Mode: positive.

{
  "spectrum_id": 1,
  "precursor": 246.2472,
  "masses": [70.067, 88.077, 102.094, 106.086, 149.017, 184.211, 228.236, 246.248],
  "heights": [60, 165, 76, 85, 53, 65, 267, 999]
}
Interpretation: Neutral losses: H2O to 228.236. RT = 5.1 min

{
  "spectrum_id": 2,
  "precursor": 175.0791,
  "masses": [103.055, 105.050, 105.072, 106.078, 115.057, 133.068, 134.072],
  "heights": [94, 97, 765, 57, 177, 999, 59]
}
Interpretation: Neutral losses: C2H2O to 133.068. Candidate ion formulas, none certain: C8H15O2S+ (78% of fragment height). Under C8H15O2S+: assigned ions: 133.068 C6H13OS+, 115.057 C6H11S+, 105.072 C5H13S+, 103.055 C8H7+. RT = 5.7 min

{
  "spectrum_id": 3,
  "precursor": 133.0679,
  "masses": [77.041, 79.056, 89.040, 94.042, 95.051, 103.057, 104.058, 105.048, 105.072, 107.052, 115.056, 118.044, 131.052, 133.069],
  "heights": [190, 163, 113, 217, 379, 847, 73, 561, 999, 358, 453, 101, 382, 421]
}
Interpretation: Neutral losses: H2O to 115.056, CO to 105.072, CH2O to 103.057. RT = 5.7 min

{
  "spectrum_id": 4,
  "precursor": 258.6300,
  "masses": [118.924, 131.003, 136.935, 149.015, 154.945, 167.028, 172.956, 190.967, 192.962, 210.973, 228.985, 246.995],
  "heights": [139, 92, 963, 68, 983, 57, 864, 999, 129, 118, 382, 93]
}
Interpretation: Likely inorganic or metal-containing ion. Confidence 0.80. RT = 6.8 min

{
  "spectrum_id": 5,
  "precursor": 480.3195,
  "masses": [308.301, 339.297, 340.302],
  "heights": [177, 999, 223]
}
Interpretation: Ion formula probably C23H46NO9+. The call may need more than this one scan. RT = 7.2 min

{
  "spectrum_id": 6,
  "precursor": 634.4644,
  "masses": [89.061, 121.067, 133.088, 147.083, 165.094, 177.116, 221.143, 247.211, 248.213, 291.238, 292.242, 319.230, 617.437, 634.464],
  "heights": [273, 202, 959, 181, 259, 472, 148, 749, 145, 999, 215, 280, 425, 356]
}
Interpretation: Neutral losses: NH3 to 617.437. Low-mass fragments fit 89.061 C4H9O2+. Often a marker: 89.061 (polyethylene glycol unit); isomers are possible. RT = 7.6 min

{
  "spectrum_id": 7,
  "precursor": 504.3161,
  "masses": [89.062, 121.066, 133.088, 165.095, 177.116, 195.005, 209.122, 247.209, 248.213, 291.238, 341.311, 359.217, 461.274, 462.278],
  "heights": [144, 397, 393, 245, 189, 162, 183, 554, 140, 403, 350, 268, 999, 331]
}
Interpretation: Ion formula probably C25H46NO9+. The call may need more than this one scan. Confidence 0.56. RT = 7.6 min.
Assigned peaks: 121.066: C8H9O+ | 461.274: C23H41O9+ (loss of C2H5N)

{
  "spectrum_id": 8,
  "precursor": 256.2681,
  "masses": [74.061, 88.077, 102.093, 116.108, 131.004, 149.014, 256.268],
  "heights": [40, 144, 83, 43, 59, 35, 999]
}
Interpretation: No annotation. RT = 8.3 min

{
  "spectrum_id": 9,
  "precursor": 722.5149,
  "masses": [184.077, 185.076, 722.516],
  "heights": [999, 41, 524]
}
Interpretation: Ion formula probably C41H73NO7P+. RT = 8.4 min.
Assigned peaks: 184.077: C12H10NO+ | 722.516: C41H73NO7P+ (precursor)

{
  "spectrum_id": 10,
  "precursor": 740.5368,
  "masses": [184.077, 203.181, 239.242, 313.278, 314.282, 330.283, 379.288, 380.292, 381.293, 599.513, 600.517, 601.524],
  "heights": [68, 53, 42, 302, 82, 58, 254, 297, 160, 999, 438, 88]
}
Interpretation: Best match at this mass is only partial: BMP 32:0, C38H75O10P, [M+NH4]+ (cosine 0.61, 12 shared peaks). RT = 8.6 min

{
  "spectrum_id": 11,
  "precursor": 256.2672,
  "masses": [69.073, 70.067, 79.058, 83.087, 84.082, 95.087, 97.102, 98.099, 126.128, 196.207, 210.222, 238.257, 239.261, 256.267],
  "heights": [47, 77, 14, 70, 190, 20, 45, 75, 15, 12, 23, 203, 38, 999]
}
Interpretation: Neutral losses: H2O to 238.257. RT = 9.3 min

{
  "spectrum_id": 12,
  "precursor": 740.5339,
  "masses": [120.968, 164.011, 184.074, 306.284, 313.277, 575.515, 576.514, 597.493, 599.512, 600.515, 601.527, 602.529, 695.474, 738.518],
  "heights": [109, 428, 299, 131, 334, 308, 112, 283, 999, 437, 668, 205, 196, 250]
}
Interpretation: Ion formula probably C39H75NNaO10+. Another ion of the same compound would help confirm this. Confidence 0.81. RT = 9.3 min.
Assigned peaks: 695.474: C37H68NaO10+ (loss of C2H7N)

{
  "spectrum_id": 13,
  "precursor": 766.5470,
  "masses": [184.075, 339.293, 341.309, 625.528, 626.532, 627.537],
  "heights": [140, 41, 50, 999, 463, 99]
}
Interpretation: The ion is C43H77NO8P+. RT = 9.4 min

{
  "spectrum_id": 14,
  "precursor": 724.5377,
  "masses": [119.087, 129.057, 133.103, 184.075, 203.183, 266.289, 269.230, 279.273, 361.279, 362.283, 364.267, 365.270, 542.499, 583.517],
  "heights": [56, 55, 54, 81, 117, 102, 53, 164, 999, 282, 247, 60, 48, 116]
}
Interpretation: Neutral losses: C2H8NO4P to 583.517. Low-mass fragments fit 119.087 C9H11+. RT = 9.4 min

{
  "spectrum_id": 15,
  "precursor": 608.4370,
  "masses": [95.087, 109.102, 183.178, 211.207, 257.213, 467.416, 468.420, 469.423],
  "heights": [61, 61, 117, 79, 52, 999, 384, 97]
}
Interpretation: Neutral losses: C2H8NO4P to 467.416. Low-mass fragments fit 109.102 C8H13+. RT = 9.4 min

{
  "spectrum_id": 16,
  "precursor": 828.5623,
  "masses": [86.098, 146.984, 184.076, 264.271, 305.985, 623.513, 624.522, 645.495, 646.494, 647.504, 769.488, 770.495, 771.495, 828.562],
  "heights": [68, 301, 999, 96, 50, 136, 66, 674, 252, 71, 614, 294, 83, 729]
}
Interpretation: Neutral losses: C3H9N to 769.488. Low-mass fragments fit 86.098 C5H12N+. RT = 9.7 min

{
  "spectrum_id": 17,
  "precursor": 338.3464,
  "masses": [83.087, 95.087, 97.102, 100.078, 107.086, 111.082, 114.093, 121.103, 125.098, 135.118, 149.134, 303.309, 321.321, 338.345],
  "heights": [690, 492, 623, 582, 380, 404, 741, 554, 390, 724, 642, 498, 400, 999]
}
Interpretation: Neutral losses: NH3 to 321.321, H2O + NH3 to 303.309. Low-mass fragments fit 121.103 C9H13+, 111.082 C7H11O+, 107.086 C8H11+, 97.102 C7H13+, 95.087 C7H11+. RT = 9.8 min

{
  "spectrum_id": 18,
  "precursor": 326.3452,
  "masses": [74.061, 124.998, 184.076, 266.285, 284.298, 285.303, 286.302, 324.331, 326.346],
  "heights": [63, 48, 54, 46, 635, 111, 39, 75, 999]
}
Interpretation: Neutral losses: C3H6 to 284.298. Low-mass fragments fit 74.061 C3H8NO+. RT = 9.8 min

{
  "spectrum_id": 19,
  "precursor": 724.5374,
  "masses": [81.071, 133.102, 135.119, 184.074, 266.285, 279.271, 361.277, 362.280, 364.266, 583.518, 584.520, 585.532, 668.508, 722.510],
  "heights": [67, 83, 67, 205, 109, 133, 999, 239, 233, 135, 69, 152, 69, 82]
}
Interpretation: Ion formula probably C39H75NNaO9+. Another ion of the same compound would help confirm this. Confidence 0.82. RT = 9.9 min.
Assigned peaks: 81.071: C6H9+ | 133.102: C10H13+ | 266.285: C18H36N+ | 364.266: C25H34NO+

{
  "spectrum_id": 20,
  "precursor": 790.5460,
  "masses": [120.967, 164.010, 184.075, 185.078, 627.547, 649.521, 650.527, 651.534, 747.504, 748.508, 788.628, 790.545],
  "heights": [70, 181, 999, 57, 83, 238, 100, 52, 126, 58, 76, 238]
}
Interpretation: Ion formula probably C45H77NO8P+. Likely class: Glycerophospholipids. Confidence 0.71. RT = 10.5 min.
Assigned peaks: 164.010: C4H7NO4P+ | 184.075: C12H10NO+ | 649.521: C43H69O4+ | 651.534: C43H71O4+ | 790.545: C45H77NO8P+ (precursor)

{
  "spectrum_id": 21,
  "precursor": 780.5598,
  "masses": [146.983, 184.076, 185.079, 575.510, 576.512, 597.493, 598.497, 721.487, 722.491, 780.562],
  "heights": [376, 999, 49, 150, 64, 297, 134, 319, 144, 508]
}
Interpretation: Tentatively the lipid PC 36:5 (C44H78NO8P, [M+H]+). Confidence 0.58. RT = 10.5 min.
Assigned peaks: 146.983: C4H4O4P+ | 184.076: C12H10NO+ | 721.487: C41H70O8P+ (loss of C3H9N) | 780.562: C44H79NO8P+ (precursor)

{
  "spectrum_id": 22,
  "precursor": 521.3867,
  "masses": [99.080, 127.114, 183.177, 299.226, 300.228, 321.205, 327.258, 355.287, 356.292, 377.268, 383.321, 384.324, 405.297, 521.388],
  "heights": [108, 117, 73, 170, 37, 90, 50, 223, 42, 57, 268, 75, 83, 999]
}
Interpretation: Unknown. RT = 10.8 min

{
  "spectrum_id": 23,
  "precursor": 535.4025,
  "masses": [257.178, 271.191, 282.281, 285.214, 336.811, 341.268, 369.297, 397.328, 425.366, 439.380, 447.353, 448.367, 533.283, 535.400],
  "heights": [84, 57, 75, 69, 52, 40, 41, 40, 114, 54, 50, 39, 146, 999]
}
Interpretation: Ion formula probably C33H56KN2O+. Another ion of the same compound would help confirm this. RT = 11.1 min

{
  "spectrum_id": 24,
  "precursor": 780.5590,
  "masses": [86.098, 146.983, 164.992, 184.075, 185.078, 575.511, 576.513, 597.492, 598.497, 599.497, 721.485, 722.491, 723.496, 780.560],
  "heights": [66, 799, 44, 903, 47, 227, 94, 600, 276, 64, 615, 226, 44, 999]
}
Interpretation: Tentatively the lipid PC 36:5 (C44H78NO8P, [M+H]+). Confidence 0.58. RT = 11.1 min.
Assigned peaks: 86.098: C5H12N+ | 184.075: C12H10NO+ | 721.485: C41H70O8P+ (loss of C3H9N) | 780.560: C44H79NO8P+ (precursor)

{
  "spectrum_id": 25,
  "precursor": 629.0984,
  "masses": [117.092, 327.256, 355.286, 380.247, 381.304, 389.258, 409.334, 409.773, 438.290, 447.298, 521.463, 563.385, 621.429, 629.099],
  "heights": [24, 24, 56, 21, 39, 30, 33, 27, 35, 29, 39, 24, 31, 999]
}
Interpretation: Low-mass fragments fit 117.092 C6H13O2+. RT = 11.2 min

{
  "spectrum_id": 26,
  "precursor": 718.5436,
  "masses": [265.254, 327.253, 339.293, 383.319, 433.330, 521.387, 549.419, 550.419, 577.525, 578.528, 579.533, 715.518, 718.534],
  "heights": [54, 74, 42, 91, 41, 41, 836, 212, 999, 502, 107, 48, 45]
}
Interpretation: Ion formula probably C39H77NO8P+. Likely class: Glycerophospholipids. Confidence 0.58. RT = 11.2 min.
Assigned peaks: 265.254: C18H33O+ | 327.253: C19H35O4+ | 578.528: C33H73NO4P+

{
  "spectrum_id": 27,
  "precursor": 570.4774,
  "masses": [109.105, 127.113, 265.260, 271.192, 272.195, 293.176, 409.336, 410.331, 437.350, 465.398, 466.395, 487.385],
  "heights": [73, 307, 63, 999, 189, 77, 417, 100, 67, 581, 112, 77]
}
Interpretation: Ion formula probably C33H64NO6+. This scan alone may not settle the call. Confidence 0.77. RT = 11.3 min.
Assigned peaks: 127.113: C8H15O+ | 271.192: C15H27O4+ | 293.176: C17H25O4+

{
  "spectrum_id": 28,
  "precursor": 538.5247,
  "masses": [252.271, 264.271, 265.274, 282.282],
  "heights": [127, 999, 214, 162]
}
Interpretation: Probably Cer 34:1;O2, C34H67NO3, as [M+H]+. Confidence 0.79. RT = 11.4 min.
Assigned peaks: 252.271: C17H34N+ | 264.271: C18H34N+

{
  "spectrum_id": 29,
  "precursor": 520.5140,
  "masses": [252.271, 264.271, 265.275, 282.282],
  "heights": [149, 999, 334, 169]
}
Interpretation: Probably Cer 34:1;O2, C34H67NO3, as [M+H-H2O]+. Confidence 0.72. RT = 11.4 min.
Assigned peaks: 252.271: C17H34N+ | 264.271: C18H34N+

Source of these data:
Source given for the study: food metagenome
Mass spectrometer: maXis
Method: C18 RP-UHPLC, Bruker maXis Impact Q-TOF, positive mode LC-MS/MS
Extract: ethanol
Material: food and beverage
Title: Global Foodomics dataset 3500
